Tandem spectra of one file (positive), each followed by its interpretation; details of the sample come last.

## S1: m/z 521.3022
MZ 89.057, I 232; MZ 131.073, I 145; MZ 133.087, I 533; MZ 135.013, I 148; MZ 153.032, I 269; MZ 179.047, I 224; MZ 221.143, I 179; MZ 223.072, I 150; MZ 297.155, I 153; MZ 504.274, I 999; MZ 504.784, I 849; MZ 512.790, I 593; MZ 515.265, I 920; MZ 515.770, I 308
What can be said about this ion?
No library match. Formula: undetermined. Losses from the precursor: NH3 to 504.274. Eluted at 3.2 min.

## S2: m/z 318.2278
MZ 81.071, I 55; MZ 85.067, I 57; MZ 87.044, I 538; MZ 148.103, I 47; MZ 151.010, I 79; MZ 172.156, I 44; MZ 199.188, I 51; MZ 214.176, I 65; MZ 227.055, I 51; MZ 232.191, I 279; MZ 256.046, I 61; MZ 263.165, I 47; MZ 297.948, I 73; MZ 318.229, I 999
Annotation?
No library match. Candidate ion formulas, none certain: C16H32NO5+, score 0.16. By mass alone: 87.044 C4H7O2+. Eluted at 3.8 min.

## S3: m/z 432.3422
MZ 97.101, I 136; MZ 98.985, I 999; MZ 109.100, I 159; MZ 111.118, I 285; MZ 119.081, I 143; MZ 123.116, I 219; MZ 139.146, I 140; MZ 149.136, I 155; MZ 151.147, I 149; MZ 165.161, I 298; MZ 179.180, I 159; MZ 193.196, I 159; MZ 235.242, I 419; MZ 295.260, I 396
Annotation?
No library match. Formula: undetermined. By mass alone: 123.116 C9H15+, 119.081 C4H11N2O2+, 97.101 C7H13+. Eluted at 7.3 min.

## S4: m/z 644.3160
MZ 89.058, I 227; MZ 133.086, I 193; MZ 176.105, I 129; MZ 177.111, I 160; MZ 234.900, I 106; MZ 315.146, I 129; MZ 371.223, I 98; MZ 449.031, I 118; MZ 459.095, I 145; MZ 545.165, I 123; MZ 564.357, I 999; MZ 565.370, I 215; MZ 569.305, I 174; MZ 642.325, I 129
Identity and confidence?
Tentative composition C26H52NaO16+. The selected precursor is its M+1 isotope peak. Eluted at 2.8 min.

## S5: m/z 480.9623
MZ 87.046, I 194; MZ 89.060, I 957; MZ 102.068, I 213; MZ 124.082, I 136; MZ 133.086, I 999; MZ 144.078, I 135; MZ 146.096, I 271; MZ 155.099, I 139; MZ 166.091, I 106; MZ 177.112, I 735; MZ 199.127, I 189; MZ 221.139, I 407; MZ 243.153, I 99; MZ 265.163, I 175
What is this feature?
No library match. Formula: undetermined. By mass alone: 146.096 C10H12N+, 89.060 C4H9O2+. Often a marker: 89.060 (polyethylene glycol unit); isomers are possible. Eluted at 3.9 min.

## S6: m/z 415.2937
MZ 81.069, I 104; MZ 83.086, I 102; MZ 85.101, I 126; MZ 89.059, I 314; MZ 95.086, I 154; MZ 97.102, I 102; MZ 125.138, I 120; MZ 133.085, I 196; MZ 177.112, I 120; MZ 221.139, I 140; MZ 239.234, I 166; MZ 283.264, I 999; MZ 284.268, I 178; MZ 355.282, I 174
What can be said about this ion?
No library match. Formula: undetermined. By mass alone: 97.102 C7H13+, 95.086 C7H11+, 89.059 C4H9O2+, 85.101 C6H13+, 83.086 C6H11+, 81.069 C6H9+. Often a marker: 89.059 (polyethylene glycol unit); isomers are possible. Eluted at 7.5 min.

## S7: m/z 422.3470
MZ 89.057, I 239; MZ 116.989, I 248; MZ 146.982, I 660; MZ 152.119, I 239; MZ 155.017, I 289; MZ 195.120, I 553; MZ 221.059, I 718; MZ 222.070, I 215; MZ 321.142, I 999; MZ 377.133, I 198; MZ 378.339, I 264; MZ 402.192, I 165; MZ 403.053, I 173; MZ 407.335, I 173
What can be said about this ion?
Tentative composition C22H48NO6+. This spectrum alone may not be enough to confirm it. Eluted at 10.3 min.

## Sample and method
Species: Homo sapiens
Instrument: maXis
Study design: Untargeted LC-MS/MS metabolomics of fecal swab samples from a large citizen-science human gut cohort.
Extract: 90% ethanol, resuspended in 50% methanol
Clinical group: healthy
Material: feces
Data set: AmericanGut3K dataset
Accession: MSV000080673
